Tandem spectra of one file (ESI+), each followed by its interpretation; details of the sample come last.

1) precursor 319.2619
(79.0544,11%) <C6H7+> / (81.0690,10%) <C6H9+> / (87.0432,29%) <C4H7O2+> / (91.0560,10%) / (95.0494,13%) <C6H7O+> / (95.0870,12%) / (109.0962,7%) / (113.0593,100%) <C6H9O2+> / (114.0627,11%) / (147.1152,9%) <C11H15+ loss of C10H20O2> / (159.1160,8%) <C12H15+ loss of C9H20O2> / (177.1640,7%) <C13H21+ loss of C8H14O2> / (183.1357,14%) <C11H19O2+ loss of C10H16> / (197.1531,17%) <C12H21O2+ loss of C9H14> / (223.1713,24%) / (245.2261,14%) <C18H29+ loss of C3H6O2> / (302.2584,17%) <C21H34O+•> / (319.2640,25%) <precursor>
Best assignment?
Best ion formula, uncertain: C21H35O2+. Elutes at 394 s.
Possible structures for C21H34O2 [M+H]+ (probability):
  3alpha-hydroxy-5alpha-pregnan-20-one, CC(=O)C1CCC2C3CCC4CC(O)CCC4(C)C3CCC12C (0.25)
  CC1CC(=O)CC2CCC3C(CCC4(C)C3CCC4(C)O)C12C (0.04)
  CC(=O)OC1CCC2C3CCC4CCCCC4(C)C3CCC12C (0.04)
  not listed (0.67)

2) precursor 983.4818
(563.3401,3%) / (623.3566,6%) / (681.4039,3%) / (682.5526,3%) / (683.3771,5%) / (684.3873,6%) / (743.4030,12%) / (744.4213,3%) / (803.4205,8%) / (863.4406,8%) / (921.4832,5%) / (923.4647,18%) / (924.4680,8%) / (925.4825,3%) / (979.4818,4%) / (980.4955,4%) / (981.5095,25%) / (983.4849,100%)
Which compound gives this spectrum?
Not annotated. Elutes at 395 s.

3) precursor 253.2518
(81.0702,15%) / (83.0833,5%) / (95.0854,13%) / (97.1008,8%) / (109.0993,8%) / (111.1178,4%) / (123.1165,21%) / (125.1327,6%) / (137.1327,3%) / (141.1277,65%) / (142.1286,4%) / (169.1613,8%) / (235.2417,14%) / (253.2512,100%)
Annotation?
The ion is C17H33O+. This scan alone may not settle the call. Elutes at 396 s.

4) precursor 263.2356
(81.0693,7%) <C6H9+ loss of C12H22O> / (95.0840,14%) <C7H11+ loss of C11H20O> / (107.0830,6%) / (109.1012,9%) <C8H13+ loss of C10H18O> / (119.0843,8%) <C9H11+ loss of C9H20O> / (121.1001,4%) <C9H13+ loss of C9H18O> / (123.1162,14%) <C9H15+ loss of C9H16O> / (135.1169,6%) <C10H15+ loss of C8H16O> / (141.1264,17%) <C9H17O+ loss of C9H14> / (147.1068,6%) / (151.1080,4%) / (161.1307,6%) <C12H17+ loss of C6H14O> / (167.1411,6%) <C11H19O+ loss of C7H12> / (175.1479,7%) <C13H19+ loss of C5H12O> / (189.1621,5%) <C14H21+ loss of C4H10O> / (245.2273,19%) / (246.2245,11%) / (263.2372,100%) <precursor>
What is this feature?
The ion is C18H31O+. Elutes at 396 s.

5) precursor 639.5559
(135.1165,5%) <C10H15+> / (141.1270,9%) <C9H17O+> / (253.2504,5%) <C17H33O+> / (263.2361,5%) <C18H31O+> / (281.2486,5%) / (287.2727,6%) <C21H35+> / (299.2568,100%) <C18H35O3+> / (300.2606,17%) / (305.2829,6%) <C21H37O+> / (323.2934,19%) <C21H39O2+> / (324.2971,5%) / (637.3580,7%)
What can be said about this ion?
Best ion formula, uncertain: C39H75O6+. Elutes at 398 s.

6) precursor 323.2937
(81.0697,13%) <C6H9+> / (87.0429,12%) <C4H7O2+> / (95.0846,17%) <C7H11+> / (97.1005,9%) <C7H13+> / (109.0997,12%) <C8H13+> / (121.1003,12%) <C9H13+> / (123.1159,8%) <C9H15+> / (135.1159,13%) <C10H15+ loss of C11H24O2> / (137.1303,4%) / (149.1310,7%) <C11H17+ loss of C10H22O2> / (151.1498,6%) / (161.1324,7%) <C12H17+ loss of C9H22O2> / (175.1452,5%) / (287.2720,15%) <C21H35+ loss of 2 H2O> / (305.2807,19%) <C21H37O+ loss of H2O> / (306.2887,5%) / (321.2391,47%) / (323.2937,100%) <precursor>
Which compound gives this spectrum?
The ion is C21H39O2+. This scan alone may not settle the call. Elutes at 399 s.

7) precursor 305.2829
(81.0699,11%) <C6H9+> / (91.0556,21%) / (95.0851,23%) <C7H11+> / (107.0845,12%) <C8H11+ loss of C13H26O> / (121.1002,28%) <C9H13+ loss of C12H24O> / (123.1163,12%) <C9H15+ loss of C12H22O> / (135.1168,11%) <C10H15+ loss of C11H22O> / (149.1324,12%) <C11H17+ loss of C10H20O> / (151.1430,8%) / (161.1316,10%) <C12H17+ loss of C9H20O> / (175.1468,10%) <C13H19+ loss of C8H18O> / (212.2390,49%) / (231.2080,9%) <C17H27+ loss of C4H10O> / (285.2957,9%) / (287.2724,47%) <C21H35+ loss of H2O> / (288.2745,19%) / (303.3055,9%) / (305.2842,100%) <precursor>
Identity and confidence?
The ion is C21H37O+. Elutes at 399 s.
Possible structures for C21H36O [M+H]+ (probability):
  CCC1CCC2C3CCC4CC(O)CCC4(C)C3CCC12C (0.14)
  CC1CCC2(C)C(CCC3C2CC(O)C2(C)C(C)CCC32)C1 (0.08)
  CC1CC2C3CCC4CC(C)C(O)CC4(C)C3CCC2(C)C1 (0.07)
  not listed (0.71)

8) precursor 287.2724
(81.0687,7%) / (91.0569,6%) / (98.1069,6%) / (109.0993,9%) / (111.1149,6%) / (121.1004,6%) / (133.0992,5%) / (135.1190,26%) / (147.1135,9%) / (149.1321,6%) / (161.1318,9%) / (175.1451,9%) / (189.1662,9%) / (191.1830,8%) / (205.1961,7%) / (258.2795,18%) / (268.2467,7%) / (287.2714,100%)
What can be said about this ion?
The ion is C21H35+. This scan alone may not settle the call. Elutes at 399 s.

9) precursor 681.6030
(83.0839,9%) / (87.0429,9%) <C4H7O2+> / (95.0860,14%) <C7H11+> / (133.0991,10%) / (147.1189,10%) / (287.2722,38%) <C21H35+> / (288.2745,9%) / (305.2839,25%) <C21H37O+> / (306.2899,9%) / (323.2936,97%) <C21H39O2+> / (324.2995,34%) / (341.3076,10%) / (343.2145,8%) / (379.2602,8%) / (439.2769,7%) / (559.3265,11%) / (619.3477,16%) / (679.3652,100%)
Best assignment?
Best ion formula, uncertain: C42H81O6+. Elutes at 399 s.

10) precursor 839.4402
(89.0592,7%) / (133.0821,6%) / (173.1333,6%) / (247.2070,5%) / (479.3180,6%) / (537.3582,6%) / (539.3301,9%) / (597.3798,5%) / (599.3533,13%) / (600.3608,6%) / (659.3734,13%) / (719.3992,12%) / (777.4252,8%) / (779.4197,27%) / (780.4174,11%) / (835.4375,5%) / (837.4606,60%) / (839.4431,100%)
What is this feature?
Mass differences fit C2H4O2 to 779.4197, C6H12O6 to 659.3734. Fragments with one fitting formula: 89.0592 C4H9O2+. Elutes at 401 s.

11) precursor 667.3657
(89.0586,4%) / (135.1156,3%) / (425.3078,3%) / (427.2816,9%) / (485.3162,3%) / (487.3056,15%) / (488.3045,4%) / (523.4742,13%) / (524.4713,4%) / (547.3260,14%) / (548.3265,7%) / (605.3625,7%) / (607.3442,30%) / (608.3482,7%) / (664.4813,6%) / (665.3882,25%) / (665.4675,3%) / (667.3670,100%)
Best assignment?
Mass differences fit C2H4O2 to 607.3442. Fragments with one fitting formula: 135.1156 C10H15+, 89.0586 C4H9O2+. Elutes at 402 s.

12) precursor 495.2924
(95.0847,3%) <C7H11+> / (96.0880,2%) / (121.1002,2%) <C9H13+> / (123.1178,2%) / (163.1484,4%) / (251.0474,2%) / (260.1808,2%) / (267.1728,2%) <C19H23O+> / (273.2525,2%) / (315.2314,4%) / (316.2014,2%) / (373.2753,2%) / (375.2514,12%) <C23H35O4+ loss of C2H9NaO4> / (376.2478,5%) / (435.2715,19%) / (436.2752,11%) / (493.3085,13%) / (495.2922,100%) <precursor>
Annotation?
Best ion formula, uncertain: C25H44NaO8+. Elutes at 402 s.

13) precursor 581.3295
(109.1000,2%) <C8H13+> / (255.2346,2%) / (259.2449,3%) / (341.2459,4%) <C23H33O2+> / (401.2668,13%) <C25H37O4+ loss of C6H12O6> / (402.2704,3%) / (459.3098,3%) <C28H43O5+ loss of C3H6O5> / (460.3090,2%) / (461.2864,10%) <C27H41O6+ loss of C4H8O4> / (462.2928,5%) <C27H42O6+•> / (518.3196,2%) / (519.3254,3%) <C30H47O7+ loss of CH2O3> / (520.3301,4%) / (521.3078,30%) <C29H45O8+ loss of C2H4O2> / (522.3078,5%) / (523.3067,2%) / (579.3496,19%) / (581.3287,100%) <precursor>
What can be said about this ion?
Best ion formula, uncertain: C31H49O10+. This scan alone may not settle the call. Elutes at 402 s.

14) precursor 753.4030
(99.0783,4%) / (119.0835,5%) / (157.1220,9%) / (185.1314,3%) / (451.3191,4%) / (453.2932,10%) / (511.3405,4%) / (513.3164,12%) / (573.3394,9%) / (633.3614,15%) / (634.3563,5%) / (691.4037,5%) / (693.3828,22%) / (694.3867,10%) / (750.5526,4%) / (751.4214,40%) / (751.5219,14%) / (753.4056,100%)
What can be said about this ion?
Mass differences fit C6H12O6 to 573.3394. Fragments with one fitting formula: 157.1220 C9H17O2+. Elutes at 403 s.

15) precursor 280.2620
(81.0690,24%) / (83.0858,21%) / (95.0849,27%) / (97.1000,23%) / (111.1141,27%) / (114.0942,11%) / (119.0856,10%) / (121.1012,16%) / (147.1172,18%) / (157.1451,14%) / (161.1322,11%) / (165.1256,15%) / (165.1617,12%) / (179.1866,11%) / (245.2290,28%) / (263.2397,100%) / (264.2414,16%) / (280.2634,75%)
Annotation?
Best ion formula, uncertain: C18H34NO+. Elutes at 404 s.

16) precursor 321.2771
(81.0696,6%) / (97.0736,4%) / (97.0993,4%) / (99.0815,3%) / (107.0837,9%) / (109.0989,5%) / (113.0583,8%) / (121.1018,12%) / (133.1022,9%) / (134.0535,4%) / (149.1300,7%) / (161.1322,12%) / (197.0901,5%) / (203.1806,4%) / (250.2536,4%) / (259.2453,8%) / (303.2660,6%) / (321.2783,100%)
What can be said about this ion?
Best ion formula, uncertain: C21H37O2+. This scan alone may not settle the call. Elutes at 404 s.

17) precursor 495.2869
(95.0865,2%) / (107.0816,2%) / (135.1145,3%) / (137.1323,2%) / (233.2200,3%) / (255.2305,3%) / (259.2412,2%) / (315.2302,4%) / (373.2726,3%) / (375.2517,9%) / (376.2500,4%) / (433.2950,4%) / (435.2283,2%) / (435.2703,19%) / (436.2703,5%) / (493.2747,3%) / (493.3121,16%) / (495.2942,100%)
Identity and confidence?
Fragments with one fitting formula: 137.1323 C10H17+. Elutes at 404 s.

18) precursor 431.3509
(123.1173,4%) / (134.0246,3%) / (151.0743,76%) <C9H11O2+> / (152.0784,11%) / (165.0910,5%) <C10H13O2+> / (191.1069,4%) / (193.1193,3%) / (203.1023,4%) / (205.1261,4%) / (217.1227,5%) / (221.1159,6%) <C13H17O3+> / (231.1364,5%) <C15H19O2+> / (413.3375,8%) <C28H45O2+ loss of H2O> / (431.3524,100%) <precursor>
What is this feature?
Ion C28H47O3+, likely [M+H]+ of C28H46O3; structure open. Likely class: Prenol lipids. Elutes at 405 s.
Possible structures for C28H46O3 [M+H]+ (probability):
  Cc1c(O)cc2c(c1C)OC(C)(C(=O)CCC(C)CCCC(C)CCCC(C)C)CC2 (in silico) (0.08)
  Cc1c(O)cc2c(c1C)OC(C)(CCCC(C)CCCC(C)CCCC(C)C)CC2=O (0.04)
  not listed (0.88)

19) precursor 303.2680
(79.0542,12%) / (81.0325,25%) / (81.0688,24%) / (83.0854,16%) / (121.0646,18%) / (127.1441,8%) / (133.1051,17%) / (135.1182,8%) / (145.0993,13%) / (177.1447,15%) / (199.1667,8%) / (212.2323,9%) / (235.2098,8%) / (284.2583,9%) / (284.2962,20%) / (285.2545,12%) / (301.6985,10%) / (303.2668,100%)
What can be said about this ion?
The ion is C21H35O+. Elutes at 406 s.

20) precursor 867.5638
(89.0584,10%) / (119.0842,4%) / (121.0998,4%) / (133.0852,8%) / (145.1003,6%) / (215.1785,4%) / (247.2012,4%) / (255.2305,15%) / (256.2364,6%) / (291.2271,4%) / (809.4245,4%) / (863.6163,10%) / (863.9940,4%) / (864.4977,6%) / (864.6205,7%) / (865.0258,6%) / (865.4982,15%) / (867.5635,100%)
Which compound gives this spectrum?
Fragments with one fitting formula: 145.1003 C11H13+, 121.0998 C9H13+, 119.0842 C9H11+, 89.0584 C4H9O2+. Elutes at 408 s.

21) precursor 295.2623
(81.0689,3%) <C6H9+> / (87.0427,11%) <C4H7O2+> / (91.0583,3%) / (93.0700,3%) <C7H9+> / (95.0501,3%) / (96.0519,4%) / (113.0588,59%) <C6H9O2+ loss of C13H26> / (114.0644,6%) / (295.2619,100%) <precursor>
What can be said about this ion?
The ion is C19H35O2+. This scan alone may not settle the call. Elutes at 408 s.

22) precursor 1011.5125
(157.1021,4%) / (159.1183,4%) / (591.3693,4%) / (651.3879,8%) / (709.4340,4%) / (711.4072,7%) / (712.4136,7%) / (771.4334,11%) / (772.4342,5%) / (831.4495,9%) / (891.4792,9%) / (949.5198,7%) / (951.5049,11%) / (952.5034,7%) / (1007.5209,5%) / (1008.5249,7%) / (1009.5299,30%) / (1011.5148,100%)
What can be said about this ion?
Best ion formula, uncertain: C49H80NaO20+. This scan alone may not settle the call. Elutes at 409 s.

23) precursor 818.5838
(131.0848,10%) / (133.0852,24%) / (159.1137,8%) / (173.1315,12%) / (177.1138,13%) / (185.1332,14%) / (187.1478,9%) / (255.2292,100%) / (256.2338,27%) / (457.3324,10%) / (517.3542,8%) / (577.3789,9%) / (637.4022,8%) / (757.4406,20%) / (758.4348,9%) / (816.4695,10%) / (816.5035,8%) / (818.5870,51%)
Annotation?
Fragments with one fitting formula: 173.1315 C13H17+, 131.0848 C10H11+. Elutes at 409 s.

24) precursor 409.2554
(97.0993,2%) / (123.1169,1%) <C9H15+> / (152.0801,1%) / (186.0983,1%) / (207.2094,2%) <C15H27+> / (231.2107,1%) <C17H27+ loss of C4H11NaO6> / (238.1337,1%) / (267.1853,1%) / (289.2134,2%) / (291.2645,1%) <C18H36NaO+ loss of C3H2O5> / (309.2213,1%) / (347.2604,1%) / (349.1896,1%) / (349.2368,10%) <C21H33O4+ loss of H5NaO2> / (350.2390,3%) / (355.1321,1%) / (407.2827,2%) / (409.2557,100%) <precursor>
What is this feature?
Best ion formula, uncertain: C21H38NaO6+. Elutes at 410 s.

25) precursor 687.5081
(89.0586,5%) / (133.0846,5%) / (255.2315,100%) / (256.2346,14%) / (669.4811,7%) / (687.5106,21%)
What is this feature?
Best ion formula, uncertain: C35H73O12+. What was isolated is the M+2 isotope of that ion. Elutes at 411 s.

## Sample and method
Organism or sample type: Homo sapiens
Acquired on: maXis
Study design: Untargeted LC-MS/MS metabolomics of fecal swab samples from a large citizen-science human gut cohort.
Material: feces
Clinical group: unhealthy (not otherwise specified)
Extract: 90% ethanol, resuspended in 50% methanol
Title: AmericanGut3K dataset
